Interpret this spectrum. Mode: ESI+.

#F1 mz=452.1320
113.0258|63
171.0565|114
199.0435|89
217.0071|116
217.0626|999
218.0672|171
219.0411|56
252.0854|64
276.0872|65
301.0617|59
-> Tentative formulas, best first: C16H26N3O10S+, score 0.09. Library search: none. It comes off at 0.8 min.

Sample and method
Source given for the study: animalia
Mass spectrometer: maXis
Preparation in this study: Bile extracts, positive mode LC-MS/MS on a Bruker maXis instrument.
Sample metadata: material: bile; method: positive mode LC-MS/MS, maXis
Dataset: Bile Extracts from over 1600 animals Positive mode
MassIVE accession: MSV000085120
